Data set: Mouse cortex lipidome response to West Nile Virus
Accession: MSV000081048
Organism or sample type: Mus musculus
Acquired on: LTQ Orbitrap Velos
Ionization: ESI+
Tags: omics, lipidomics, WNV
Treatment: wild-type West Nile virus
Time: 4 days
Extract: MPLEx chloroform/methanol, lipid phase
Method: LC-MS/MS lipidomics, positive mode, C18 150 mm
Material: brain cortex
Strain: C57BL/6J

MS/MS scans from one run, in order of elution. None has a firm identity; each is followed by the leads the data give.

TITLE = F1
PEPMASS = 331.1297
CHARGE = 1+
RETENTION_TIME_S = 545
(101.060 : 7) <C5H9O2+>
(175.015 : 72) <C6H8O4P+>
(181.025 : 2)
(227.046 : 6) <C10H12O4P+>
(231.077 : 22) <C10H16O4P+>
(275.067 : 20) <C11H16O6P+>
(331.130 : 100) <C15H24O6P+ precursor>
//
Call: Tentative composition C15H24O6P+.
Possible structures for C15H23O6P [M+H]+ (probability): 0.15 CCCCOP(=O)(OCC1(CO)COC1)Oc1ccccc1 (in silico) | 0.85 not listed

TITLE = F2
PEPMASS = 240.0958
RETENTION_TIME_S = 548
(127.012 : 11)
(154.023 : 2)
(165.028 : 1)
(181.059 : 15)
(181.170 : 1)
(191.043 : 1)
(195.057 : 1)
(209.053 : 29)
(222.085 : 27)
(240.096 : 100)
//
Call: Precursor loses H2O to 222.085, CH5N to 209.053.

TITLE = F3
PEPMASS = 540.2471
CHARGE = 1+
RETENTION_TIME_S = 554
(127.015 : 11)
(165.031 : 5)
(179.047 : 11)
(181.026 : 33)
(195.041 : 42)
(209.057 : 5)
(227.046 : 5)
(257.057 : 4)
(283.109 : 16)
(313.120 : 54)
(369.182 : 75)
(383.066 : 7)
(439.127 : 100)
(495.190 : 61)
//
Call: Candidate ion formulas, none certain: C23H44NO9P2+ (score 0.20, explains 98%). Precursor loses C2H7N to 495.190.

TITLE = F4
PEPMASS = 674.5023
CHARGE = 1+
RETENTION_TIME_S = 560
(97.064 : 4) <C6H9O+>
(99.080 : 3)
(115.075 : 18) <C6H11O2+>
(117.091 : 100) <C6H13O2+>
(122.075 : 3)
(175.133 : 39) <C9H19O3+>
(228.907 : 3)
(233.174 : 11) <C12H25O4+>
(421.496 : 2)
(434.157 : 3)
(444.462 : 3)
(453.084 : 2)
(515.907 : 2)
(600.660 : 3)
//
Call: Tentatively PPG (11), CC(O)COC(C)COC(C)COC(C)COC(C)COC(C)COC(C)COC(C)COC(C)COC(C)COC(C)CO (C33H68O12, [M+NH4]+). Likely class: Organooxygen compounds.
Possible structures for C33H68O12 [M+NH4]+ (probability): 0.70 PPG (11), CC(O)COC(C)COC(C)COC(C)COC(C)COC(C)COC(C)COC(C)COC(C)COC(C)COC(C)CO | 0.30 not listed

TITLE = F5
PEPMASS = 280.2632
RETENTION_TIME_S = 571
(95.085 : 23) <C7H11+>
(109.101 : 23) <C8H13+>
(114.091 : 10) <C6H12NO+>
(121.101 : 11) <C9H13+>
(123.117 : 15) <C9H15+>
(133.101 : 11) <C10H13+>
(147.117 : 11) <C11H15+>
(149.132 : 11) <C11H17+>
(161.132 : 11)
(163.148 : 11) <C12H19+>
(165.163 : 11) <C12H21+>
(245.226 : 68) <C18H29+>
(263.237 : 82) <C18H31O+>
(280.263 : 100) <C18H34NO+ precursor>
//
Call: Ion C18H34NO+, likely [M+H]+ of C18H33NO; structure open. Likely class: Fatty Acyls.

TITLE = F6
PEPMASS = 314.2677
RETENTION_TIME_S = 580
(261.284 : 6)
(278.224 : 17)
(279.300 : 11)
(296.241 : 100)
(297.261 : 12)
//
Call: Tentative composition C18H36NO3+. Much of the strong signal is not assigned to this ion.

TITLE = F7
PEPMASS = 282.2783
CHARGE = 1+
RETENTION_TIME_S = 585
(95.085 : 10) <C7H11+>
(97.101 : 15) <C7H13+>
(100.076 : 7) <C5H10NO+>
(109.101 : 9) <C8H13+>
(111.117 : 11) <C8H15+>
(114.091 : 12) <C6H12NO+>
(121.101 : 9) <C9H13+>
(128.107 : 10) <C7H14NO+>
(135.117 : 14) <C10H15+>
(149.132 : 12) <C11H17+>
(163.148 : 8)
(247.242 : 38) <C18H31+>
(265.252 : 35) <C18H33O+>
(282.279 : 100) <C18H36NO+ precursor>
//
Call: Tentatively the lipid FA 18:1 amide (C18H35NO, [M+H]+).

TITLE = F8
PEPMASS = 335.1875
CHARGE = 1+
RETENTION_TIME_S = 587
(140.026 : 4) <C7H7ClN+>
(179.062 : 7) <C11H12Cl+>
(184.112 : 3) <C13H14N+>
(191.062 : 3) <C12H12Cl+>
(196.169 : 34) <C12H22NO+>
(206.073 : 16) <C12H13ClN+>
(208.088 : 9) <C12H15ClN+>
(220.088 : 4) <C13H15ClN+>
(233.084 : 8) <C13H14ClN2+>
(234.104 : 11) <C14H17ClN+>
(252.115 : 65) <C14H19ClNO+>
(317.178 : 36) <C19H26ClN2+>
(318.162 : 49) <C19H25ClNO+>
(335.189 : 100) <C19H28ClN2O+ precursor>
//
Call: Ion C19H28ClN2O+, likely [M+H]+ of C19H27ClN2O; structure open.

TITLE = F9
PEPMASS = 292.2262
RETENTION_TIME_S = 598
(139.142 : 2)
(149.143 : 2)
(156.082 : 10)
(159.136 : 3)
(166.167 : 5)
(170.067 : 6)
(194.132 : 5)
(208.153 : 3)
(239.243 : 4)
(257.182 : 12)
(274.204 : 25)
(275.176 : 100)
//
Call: The ion is C18H30NO2+. A better scan would help confirm this. Much of the strong signal is not assigned to this ion.

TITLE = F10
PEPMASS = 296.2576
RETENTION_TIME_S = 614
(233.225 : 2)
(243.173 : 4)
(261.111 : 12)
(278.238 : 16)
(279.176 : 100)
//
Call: The ion is C18H34NO2+. A better scan would help confirm this. Much of the strong signal is not assigned to this ion.

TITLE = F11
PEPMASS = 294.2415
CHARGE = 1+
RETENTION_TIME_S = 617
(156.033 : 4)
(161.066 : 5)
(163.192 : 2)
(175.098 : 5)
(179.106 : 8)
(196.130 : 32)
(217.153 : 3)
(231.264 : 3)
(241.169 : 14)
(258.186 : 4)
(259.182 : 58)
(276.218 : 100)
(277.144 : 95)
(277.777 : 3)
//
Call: The ion is C18H32NO2+. A better scan would help confirm this. Much of the strong signal is not assigned to this ion.

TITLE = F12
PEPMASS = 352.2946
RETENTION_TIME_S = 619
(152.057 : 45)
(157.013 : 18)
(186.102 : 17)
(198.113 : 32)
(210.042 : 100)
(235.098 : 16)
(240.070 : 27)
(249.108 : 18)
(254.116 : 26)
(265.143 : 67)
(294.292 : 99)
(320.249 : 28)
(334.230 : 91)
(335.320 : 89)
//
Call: Not annotated.

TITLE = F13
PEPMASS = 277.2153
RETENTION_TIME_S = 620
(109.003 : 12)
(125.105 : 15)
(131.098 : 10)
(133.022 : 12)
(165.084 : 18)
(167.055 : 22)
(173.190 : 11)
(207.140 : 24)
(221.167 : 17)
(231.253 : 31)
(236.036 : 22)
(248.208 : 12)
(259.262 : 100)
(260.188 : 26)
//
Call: Tentative composition C18H29O2+. Another ion of the same compound would help confirm this. Much of the strong signal is not assigned to this ion.

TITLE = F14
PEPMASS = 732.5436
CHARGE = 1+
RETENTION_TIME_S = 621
(97.065 : 4) <C6H9O+>
(99.080 : 6) <C6H11O+>
(115.075 : 23) <C6H11O2+>
(117.091 : 100) <C6H13O2+>
(157.122 : 2)
(175.132 : 34) <C9H19O3+>
(184.073 : 11) <C9H12O4+•>
(233.173 : 8)
(366.418 : 2)
(657.503 : 2)
//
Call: [M+NH4]+ of C36H74O13, probably PPG (12), CC(O)COC(C)COC(C)COC(C)COC(C)COC(C)COC(C)COC(C)COC(C)COC(C)COC(C)COC(C)CO. Likely class: Organooxygen compounds.
Possible structures for C36H74O13 [M+NH4]+ (probability): 0.88 PPG (12), CC(O)COC(C)COC(C)COC(C)COC(C)COC(C)COC(C)COC(C)COC(C)COC(C)COC(C)COC(C)CO | 0.12 not listed

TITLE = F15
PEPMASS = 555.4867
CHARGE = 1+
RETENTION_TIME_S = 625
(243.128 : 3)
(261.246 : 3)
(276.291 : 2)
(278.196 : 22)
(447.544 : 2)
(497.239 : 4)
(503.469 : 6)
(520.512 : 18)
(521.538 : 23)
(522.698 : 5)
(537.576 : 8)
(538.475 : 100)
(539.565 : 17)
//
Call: Tentative composition C36H63N2O2+. A better scan would help confirm this. Much of the strong signal is not assigned to this ion.

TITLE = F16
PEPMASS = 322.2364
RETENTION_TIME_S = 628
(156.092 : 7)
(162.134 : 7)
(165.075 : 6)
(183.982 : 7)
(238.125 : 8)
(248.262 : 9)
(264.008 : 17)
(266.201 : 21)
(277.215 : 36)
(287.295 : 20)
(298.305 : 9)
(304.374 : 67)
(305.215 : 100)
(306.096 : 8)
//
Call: The ion is C19H32NO3+.

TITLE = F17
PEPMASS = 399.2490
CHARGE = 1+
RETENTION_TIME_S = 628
(95.085 : 5) <C7H11+>
(98.984 : 42) <H4O4P+>
(101.060 : 17) <C5H9O2+>
(101.096 : 31) <C6H13O+>
(109.101 : 6) <C8H13+>
(111.044 : 20) <C6H7O2+>
(124.999 : 15) <C2H6O4P+>
(128.954 : 6)
(129.054 : 14) <C6H9O3+>
(143.010 : 47) <C2H8O5P+>
(199.072 : 100) <C6H16O5P+>
(292.224 : 6)
(341.224 : 10)
(381.314 : 5)
//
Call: [M+H]+ of C18H39O7P; probably Tri(butoxyethyl)phosphate, CCCCOCCOP(=O)(OCCOCCCC)OCCOCCCC or a near isomer. Likely class: Organic phosphoric acids and derivatives.
Possible structures for C18H39O7P [M+H]+ (probability): 0.43 Tri(butoxyethyl)phosphate, CCCCOCCOP(=O)(OCCOCCCC)OCCOCCCC | 0.57 not listed

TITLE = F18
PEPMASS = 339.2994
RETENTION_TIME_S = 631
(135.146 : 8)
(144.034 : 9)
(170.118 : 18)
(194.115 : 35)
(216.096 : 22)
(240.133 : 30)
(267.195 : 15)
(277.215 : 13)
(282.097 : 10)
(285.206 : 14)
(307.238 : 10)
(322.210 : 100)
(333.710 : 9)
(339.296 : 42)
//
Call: Tentative composition C20H39N2O2+. A better scan would help confirm this.

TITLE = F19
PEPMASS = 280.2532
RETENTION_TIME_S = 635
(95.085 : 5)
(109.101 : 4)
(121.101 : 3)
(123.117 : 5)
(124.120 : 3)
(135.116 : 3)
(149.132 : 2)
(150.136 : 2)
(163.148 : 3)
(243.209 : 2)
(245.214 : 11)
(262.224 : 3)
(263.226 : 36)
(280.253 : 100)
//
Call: No confident match or formula.

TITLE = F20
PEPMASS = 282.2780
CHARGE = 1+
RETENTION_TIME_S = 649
(95.085 : 10) <C7H11+>
(97.101 : 15) <C7H13+>
(109.101 : 10) <C8H13+>
(111.117 : 11) <C8H15+>
(114.091 : 12) <C6H12NO+>
(121.101 : 9) <C9H13+>
(128.107 : 10) <C7H14NO+>
(135.117 : 13) <C10H15+>
(142.122 : 7) <C8H16NO+>
(149.132 : 12) <C11H17+>
(163.148 : 8)
(247.242 : 37) <C18H31+>
(265.252 : 34) <C18H33O+>
(282.279 : 100) <C18H36NO+ precursor>
//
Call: Tentatively the lipid FA 18:1 amide (C18H35NO, [M+H]+).

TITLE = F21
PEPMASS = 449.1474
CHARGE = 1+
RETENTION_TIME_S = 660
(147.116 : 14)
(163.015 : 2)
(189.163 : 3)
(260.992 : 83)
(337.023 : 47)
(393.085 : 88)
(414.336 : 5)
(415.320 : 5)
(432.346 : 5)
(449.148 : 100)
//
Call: Candidate ion formulas, none certain: C20H25N4O6S+ (score 0.41, explains 80%). Precursor loses C4H8 to 393.085. By mass alone: 147.116 C11H15+.

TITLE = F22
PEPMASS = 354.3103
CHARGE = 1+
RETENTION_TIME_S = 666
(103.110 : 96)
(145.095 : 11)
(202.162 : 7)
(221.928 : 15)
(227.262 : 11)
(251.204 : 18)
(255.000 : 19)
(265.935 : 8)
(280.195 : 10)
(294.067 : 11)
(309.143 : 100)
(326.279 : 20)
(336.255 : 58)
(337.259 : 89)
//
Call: Tentative composition C20H40N3O2+. A better scan would help confirm this. Much of the strong signal is not assigned to this ion.

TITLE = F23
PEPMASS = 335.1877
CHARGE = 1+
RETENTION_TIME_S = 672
(140.026 : 4) <C7H7ClN+>
(179.062 : 9) <C11H12Cl+>
(184.112 : 3) <C13H14N+>
(191.062 : 3) <C12H12Cl+>
(196.169 : 38) <C12H22NO+>
(206.073 : 17) <C12H13ClN+>
(208.088 : 12) <C12H15ClN+>
(220.089 : 4) <C13H15ClN+>
(233.083 : 7) <C13H14ClN2+>
(234.104 : 13) <C14H17ClN+>
(252.115 : 72) <C14H19ClNO+>
(317.178 : 37) <C19H26ClN2+>
(318.162 : 54) <C19H25ClNO+>
(335.189 : 100) <C19H28ClN2O+ precursor>
//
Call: Ion C19H28ClN2O+, likely [M+H]+ of C19H27ClN2O; structure open.

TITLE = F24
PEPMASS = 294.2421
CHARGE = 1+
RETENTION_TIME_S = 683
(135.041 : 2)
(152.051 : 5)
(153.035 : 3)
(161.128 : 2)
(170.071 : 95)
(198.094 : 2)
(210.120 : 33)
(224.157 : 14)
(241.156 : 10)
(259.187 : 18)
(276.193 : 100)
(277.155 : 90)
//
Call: Tentative composition C18H32NO2+. Much of the strong signal is not assigned to this ion.

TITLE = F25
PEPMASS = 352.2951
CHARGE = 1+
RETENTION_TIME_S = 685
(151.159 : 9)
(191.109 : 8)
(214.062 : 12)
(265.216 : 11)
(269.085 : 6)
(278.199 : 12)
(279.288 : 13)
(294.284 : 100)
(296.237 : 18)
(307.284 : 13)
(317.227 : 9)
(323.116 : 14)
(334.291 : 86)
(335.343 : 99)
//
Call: Tentative composition C20H38N3O2+. A better scan would help confirm this. Much of the strong signal is not assigned to this ion.

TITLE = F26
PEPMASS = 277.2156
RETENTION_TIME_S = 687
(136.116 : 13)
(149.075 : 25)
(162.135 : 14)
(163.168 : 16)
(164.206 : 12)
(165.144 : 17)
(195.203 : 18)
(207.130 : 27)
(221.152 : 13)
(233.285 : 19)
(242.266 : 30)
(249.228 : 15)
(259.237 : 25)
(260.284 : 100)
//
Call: Tentative composition C18H29O2+. A better scan would help confirm this. Much of the strong signal is not assigned to this ion.

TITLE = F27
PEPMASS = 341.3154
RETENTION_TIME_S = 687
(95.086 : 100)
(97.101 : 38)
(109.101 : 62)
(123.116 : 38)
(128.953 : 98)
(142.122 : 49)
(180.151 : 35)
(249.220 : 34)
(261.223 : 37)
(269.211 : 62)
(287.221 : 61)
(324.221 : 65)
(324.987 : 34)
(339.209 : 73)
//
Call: By mass alone: 123.116 C9H15+, 109.101 C8H13+, 97.101 C7H13+, 95.086 C7H11+.

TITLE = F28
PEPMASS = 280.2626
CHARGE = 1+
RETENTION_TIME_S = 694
(95.085 : 23) <C7H11+>
(97.101 : 11) <C7H13+>
(109.101 : 21) <C8H13+>
(123.117 : 15) <C9H15+>
(133.101 : 11) <C10H13+>
(135.117 : 10) <C10H15+>
(147.117 : 10) <C11H15+>
(149.132 : 11) <C11H17+>
(161.132 : 10)
(163.148 : 10) <C12H19+>
(165.163 : 10) <C12H21+>
(245.226 : 69) <C18H29+>
(263.237 : 86) <C18H31O+>
(280.263 : 100) <C18H34NO+ precursor>
//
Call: Tentatively the lipid FA 18:2 amide (C18H33NO, [M+H]+).

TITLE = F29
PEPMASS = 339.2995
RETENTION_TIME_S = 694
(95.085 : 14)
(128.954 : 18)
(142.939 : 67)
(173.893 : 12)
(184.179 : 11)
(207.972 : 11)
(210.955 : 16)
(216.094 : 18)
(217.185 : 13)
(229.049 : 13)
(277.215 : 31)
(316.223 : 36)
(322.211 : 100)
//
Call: The ion is C20H39N2O2+. A better scan would help confirm this.
